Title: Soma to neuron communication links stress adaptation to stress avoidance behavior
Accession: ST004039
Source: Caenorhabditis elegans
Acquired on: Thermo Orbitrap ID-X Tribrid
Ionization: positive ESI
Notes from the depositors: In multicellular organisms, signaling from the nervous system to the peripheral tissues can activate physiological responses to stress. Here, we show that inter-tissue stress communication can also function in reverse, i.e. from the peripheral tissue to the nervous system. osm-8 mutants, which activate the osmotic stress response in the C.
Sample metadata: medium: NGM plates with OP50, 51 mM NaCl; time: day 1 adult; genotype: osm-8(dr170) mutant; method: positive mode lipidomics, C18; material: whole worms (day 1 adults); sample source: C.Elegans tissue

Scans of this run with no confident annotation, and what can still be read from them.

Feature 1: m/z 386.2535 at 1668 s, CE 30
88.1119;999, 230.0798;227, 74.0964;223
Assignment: Ion formula probably C20H36NO6+. This scan alone may not settle the call. (p = 0.76) The spectrum may be mixed.

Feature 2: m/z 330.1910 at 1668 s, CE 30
88.1120;999 (C5H14N+), 169.0876;680 (C12H11N+•), 234.9565;632, 53.9808;627
Assignment: Ion formula probably C16H28NO6+. This scan alone may not settle the call. (p = 0.83) The spectrum may be mixed.

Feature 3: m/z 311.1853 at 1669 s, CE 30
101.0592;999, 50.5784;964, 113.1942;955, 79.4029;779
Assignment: Ion formula probably C17H27O5+. Another ion of the same compound would help confirm this. Some main peaks are unassigned, so the spectrum may be mixed. The spectrum may be mixed.

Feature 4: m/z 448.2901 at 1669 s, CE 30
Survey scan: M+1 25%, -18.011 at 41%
88.1118;999 (C5H14N+), 99.0438;183 (C5H7O2+), 97.0649;168 (C6H9O+), 113.0596;168 (C6H9O2+), 59.0605;161, 74.0961;153 (C4H12N+), 195.8553;134, 391.1986;131, 245.2267;125 (C18H29+)
Assignment: Ion formula probably C22H42NO8+. (p = 0.51)

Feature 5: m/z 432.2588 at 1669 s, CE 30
88.1117;999 (C5H14N+), 99.0440;205 (C5H7O2+), 58.4156;195, 67.5977;176, 51.3677;160
Assignment: Ion formula probably C21H38NO8+. This scan alone may not settle the call. (p = 0.79) The spectrum may be mixed.

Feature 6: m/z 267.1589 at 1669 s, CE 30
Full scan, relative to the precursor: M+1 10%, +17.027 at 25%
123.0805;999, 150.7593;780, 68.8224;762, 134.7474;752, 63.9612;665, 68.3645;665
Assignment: Ion formula probably C15H23O4+. This scan alone may not settle the call. Some main peaks are unassigned, so the spectrum may be mixed.

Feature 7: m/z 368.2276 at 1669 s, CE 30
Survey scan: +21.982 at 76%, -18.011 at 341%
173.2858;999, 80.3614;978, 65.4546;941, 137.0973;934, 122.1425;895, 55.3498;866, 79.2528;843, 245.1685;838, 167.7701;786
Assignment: Ion formula probably C16H34NO8+. Another ion of the same compound would help confirm this. Some main peaks are unassigned, so the spectrum may be mixed.

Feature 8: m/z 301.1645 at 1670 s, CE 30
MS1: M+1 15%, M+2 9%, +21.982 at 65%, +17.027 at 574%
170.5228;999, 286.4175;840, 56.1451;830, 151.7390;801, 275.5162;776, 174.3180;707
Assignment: The ion is C15H25O6+. Another ion of the same compound would help confirm this. Some main peaks are unassigned, so the spectrum may be mixed.

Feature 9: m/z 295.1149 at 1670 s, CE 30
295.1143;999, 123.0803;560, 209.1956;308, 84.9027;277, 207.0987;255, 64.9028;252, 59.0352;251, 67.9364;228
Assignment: The ion is C13H20NaO6+. Another ion of the same compound would help confirm this. The spectrum may be mixed.

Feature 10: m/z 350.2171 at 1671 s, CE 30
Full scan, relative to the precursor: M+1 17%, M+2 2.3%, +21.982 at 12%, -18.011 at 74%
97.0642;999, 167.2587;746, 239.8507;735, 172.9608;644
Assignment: Ion formula probably C16H32NO7+. Some main peaks are unassigned, so the spectrum may be mixed.

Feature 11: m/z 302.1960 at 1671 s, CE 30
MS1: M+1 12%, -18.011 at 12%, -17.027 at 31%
99.0440;999 (C5H7O2+), 156.0770;631, 166.0876;613, 105.1335;596, 99.0812;573 (C6H11O+), 169.0871;537
Assignment: Ion C15H28NO5+, likely [M+NH4]+ of C15H24O5; structure open. This scan alone may not settle the call. (p = 0.91)

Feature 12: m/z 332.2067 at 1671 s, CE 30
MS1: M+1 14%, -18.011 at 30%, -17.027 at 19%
169.0858;999 (C9H13O3+ loss of C7H17NO3), 198.3526;594, 88.1120;576 (C5H14N+)
Assignment: Ion formula probably C16H30NO6+. This scan alone may not settle the call. (p = 0.83)

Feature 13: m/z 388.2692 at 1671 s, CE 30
88.1118;999 (C5H14N+), 221.0972;138, 219.6513;135, 53.7571;131, 98.3724;128, 153.2542;123
Assignment: Ion formula probably C20H38NO6+. This scan alone may not settle the call. (p = 0.88) The spectrum may be mixed.

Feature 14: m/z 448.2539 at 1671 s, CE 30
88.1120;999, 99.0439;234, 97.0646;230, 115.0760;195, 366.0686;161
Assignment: By mass alone: 99.0439 C5H7O2+, 97.0646 C6H9O+, 88.1120 C5H14N+. The spectrum may be mixed.

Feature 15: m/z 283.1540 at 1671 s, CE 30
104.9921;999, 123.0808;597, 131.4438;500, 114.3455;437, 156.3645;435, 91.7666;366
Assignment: Ion formula probably C15H23O5+. Another ion of the same compound would help confirm this. Some main peaks are unassigned, so the spectrum may be mixed. The spectrum may be mixed.

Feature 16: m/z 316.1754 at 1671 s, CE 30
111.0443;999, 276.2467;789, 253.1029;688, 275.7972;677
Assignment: Ion formula probably C15H26NO6+. The spectrum may be mixed.

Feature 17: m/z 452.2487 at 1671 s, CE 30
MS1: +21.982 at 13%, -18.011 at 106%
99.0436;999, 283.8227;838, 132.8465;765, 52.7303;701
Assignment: Ion formula probably C20H38NO10+. Another ion of the same compound would help confirm this. Some main peaks are unassigned, so the spectrum may be mixed.

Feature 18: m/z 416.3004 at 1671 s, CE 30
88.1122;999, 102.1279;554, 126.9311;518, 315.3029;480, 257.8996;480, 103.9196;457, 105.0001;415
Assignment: Ion formula probably C22H42NO6+. This scan alone may not settle the call. Some main peaks are unassigned, so the spectrum may be mixed. The spectrum may be mixed.

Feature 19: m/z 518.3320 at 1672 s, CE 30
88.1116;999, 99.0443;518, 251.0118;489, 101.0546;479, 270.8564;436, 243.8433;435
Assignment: Ion formula probably C26H48NO9+. The spectrum may be mixed.

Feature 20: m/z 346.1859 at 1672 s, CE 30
97.0650;999 (C6H9O+), 88.1117;826 (C5H14N+), 101.0598;789 (C5H9O2+), 155.7831;753, 158.7966;744, 105.5881;706
Assignment: Ion formula probably C16H28NO7+. (p = 0.88) The spectrum may be mixed.

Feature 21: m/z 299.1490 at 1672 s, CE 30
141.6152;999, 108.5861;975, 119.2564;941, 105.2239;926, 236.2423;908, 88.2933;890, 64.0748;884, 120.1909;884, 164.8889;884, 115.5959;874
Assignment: Ion formula probably C15H23O6+. Another ion of the same compound would help confirm this. Some main peaks are unassigned, so the spectrum may be mixed. The spectrum may be mixed.

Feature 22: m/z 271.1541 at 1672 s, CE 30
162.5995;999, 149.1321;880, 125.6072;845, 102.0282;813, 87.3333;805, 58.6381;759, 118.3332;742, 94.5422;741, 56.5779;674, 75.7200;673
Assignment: Ion formula probably C14H23O5+. Another ion of the same compound would help confirm this. Some main peaks are unassigned, so the spectrum may be mixed. The spectrum may be mixed.

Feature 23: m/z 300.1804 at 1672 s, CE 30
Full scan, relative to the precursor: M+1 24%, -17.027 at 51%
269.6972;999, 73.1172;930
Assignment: Ion formula probably C15H26NO5+. This scan alone may not settle the call. Some main peaks are unassigned, so the spectrum may be mixed.

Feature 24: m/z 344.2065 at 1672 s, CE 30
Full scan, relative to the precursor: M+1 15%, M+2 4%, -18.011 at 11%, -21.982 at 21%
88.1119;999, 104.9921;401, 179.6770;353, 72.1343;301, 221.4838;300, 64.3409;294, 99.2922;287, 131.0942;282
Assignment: Ion formula probably C17H30NO6+. This scan alone may not settle the call. Some main peaks are unassigned, so the spectrum may be mixed.

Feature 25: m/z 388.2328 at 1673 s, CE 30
88.1119;999 (C5H14N+), 74.0968;214 (C4H12N+), 57.5176;186, 52.7551;170
Assignment: Ion formula probably C19H34NO7+. This scan alone may not settle the call. (p = 0.88) The spectrum may be mixed.

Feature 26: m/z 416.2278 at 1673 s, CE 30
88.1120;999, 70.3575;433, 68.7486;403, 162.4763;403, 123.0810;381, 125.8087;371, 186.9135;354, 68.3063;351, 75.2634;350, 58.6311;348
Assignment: Ion formula probably C20H34NO8+. Another ion of the same compound would help confirm this. Some main peaks are unassigned, so the spectrum may be mixed. The spectrum may be mixed.

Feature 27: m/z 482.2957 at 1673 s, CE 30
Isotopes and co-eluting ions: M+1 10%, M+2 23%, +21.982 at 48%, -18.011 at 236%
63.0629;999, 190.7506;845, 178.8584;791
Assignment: Ion formula probably C22H44NO10+. Another ion of the same compound would help confirm this. Some main peaks are unassigned, so the spectrum may be mixed.

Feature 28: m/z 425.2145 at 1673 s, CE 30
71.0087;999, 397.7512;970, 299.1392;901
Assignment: Ion formula probably C20H34NaO8+. Another ion of the same compound would help confirm this. Some main peaks are unassigned, so the spectrum may be mixed. The spectrum may be mixed.

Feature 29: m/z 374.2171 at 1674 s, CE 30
88.1121;999 (C5H14N+), 74.0963;749 (C4H12N+), 77.8867;536, 305.0772;466, 217.0339;424 (C8H9O7+ loss of C10H23N)
Assignment: Ion formula probably C18H32NO7+. This scan alone may not settle the call. (p = 0.87) The spectrum may be mixed.

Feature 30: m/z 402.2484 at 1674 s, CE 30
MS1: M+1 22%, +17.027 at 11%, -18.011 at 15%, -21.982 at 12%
88.1119;999 (C5H14N+), 102.1276;880 (C6H16N+), 156.1487;492, 182.9179;463, 97.0646;449 (C6H9O+), 306.2591;437, 59.0604;428, 232.2642;419
Assignment: Ion formula probably C20H36NO7+. Another ion of the same compound would help confirm this. (p = 0.85)

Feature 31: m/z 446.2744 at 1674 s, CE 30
88.1118;999 (C5H14N+), 102.1270;284 (C6H16N+), 59.0603;236, 63.9535;226, 52.9133;198
Assignment: Ion formula probably C22H40NO8+. Another ion of the same compound would help confirm this. (p = 0.72) The spectrum may be mixed.

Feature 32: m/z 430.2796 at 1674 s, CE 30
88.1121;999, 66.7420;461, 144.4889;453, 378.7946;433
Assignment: Ion formula probably C22H40NO7+. Another ion of the same compound would help confirm this. Some main peaks are unassigned, so the spectrum may be mixed. The spectrum may be mixed.

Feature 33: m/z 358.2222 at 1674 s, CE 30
88.1122;999 (C5H14N+), 102.1266;450 (C6H16N+), 107.4099;336, 73.2820;319
Assignment: Ion formula probably C18H32NO6+. This scan alone may not settle the call. (p = 0.83) The spectrum may be mixed.

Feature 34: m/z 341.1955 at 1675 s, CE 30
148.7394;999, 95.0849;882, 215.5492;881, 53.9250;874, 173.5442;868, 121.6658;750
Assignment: Ion formula probably C18H29O6+. Another ion of the same compound would help confirm this. Some main peaks are unassigned, so the spectrum may be mixed. The spectrum may be mixed.
